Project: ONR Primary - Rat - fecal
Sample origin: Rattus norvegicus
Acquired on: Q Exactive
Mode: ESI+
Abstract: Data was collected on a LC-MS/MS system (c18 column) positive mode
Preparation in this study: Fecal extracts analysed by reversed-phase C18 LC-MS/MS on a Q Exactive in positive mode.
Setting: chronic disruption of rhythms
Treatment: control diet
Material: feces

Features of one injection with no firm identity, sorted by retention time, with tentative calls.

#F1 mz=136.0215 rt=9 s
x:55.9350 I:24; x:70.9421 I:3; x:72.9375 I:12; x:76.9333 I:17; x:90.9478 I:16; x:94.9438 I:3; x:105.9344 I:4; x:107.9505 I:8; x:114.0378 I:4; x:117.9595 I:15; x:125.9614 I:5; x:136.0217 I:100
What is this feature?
Likely inorganic or metal-containing ion. (p = 0.80)

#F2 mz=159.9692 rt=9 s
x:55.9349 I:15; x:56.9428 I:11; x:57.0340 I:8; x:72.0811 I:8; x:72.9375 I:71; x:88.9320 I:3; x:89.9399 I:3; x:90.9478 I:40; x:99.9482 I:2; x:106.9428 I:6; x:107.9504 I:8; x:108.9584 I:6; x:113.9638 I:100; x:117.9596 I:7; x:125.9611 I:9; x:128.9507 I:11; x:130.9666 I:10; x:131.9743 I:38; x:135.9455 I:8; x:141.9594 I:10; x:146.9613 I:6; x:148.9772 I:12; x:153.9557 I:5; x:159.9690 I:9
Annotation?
Likely inorganic or metal-containing ion. (p = 0.80)

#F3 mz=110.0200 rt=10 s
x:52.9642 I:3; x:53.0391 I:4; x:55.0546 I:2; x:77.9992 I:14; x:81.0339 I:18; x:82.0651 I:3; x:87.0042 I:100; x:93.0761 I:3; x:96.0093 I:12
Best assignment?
Reads as magnesium adduct ion (MgC2H4N3O+). A better scan would help confirm this. (p = 0.90)

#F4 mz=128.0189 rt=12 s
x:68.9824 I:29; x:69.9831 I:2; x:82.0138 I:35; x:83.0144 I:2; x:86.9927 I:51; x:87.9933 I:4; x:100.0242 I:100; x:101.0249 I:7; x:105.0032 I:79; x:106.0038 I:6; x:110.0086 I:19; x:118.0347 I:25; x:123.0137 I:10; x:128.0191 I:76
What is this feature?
Reads as magnesium adduct ion (MgC3H6NO3+). (p = 0.73)

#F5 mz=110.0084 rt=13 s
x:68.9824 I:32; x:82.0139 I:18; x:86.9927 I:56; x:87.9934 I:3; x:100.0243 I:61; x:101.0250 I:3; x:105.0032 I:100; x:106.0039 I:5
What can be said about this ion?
Reads as magnesium adduct ion (MgC3H4NO2+). (p = 0.96)

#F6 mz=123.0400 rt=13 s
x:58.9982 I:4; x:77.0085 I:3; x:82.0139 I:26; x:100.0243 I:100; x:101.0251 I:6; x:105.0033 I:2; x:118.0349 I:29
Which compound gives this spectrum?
Reads as magnesium adduct ion (MgC4H7N2O+). (p = 0.89)

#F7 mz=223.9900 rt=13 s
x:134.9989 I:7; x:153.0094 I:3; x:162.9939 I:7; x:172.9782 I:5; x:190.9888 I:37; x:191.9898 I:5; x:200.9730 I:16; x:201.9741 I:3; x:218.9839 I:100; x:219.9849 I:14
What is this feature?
Likely metal adduct ion. (p = 0.58)

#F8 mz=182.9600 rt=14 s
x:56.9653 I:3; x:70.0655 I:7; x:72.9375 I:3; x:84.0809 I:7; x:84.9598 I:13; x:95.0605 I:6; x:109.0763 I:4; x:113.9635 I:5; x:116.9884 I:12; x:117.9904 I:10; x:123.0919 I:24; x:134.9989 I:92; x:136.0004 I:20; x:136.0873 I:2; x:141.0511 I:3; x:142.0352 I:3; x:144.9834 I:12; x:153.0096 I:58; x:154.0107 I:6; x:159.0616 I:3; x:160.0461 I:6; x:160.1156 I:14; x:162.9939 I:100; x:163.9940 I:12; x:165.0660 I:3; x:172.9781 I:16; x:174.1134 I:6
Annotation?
No confident formula. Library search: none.
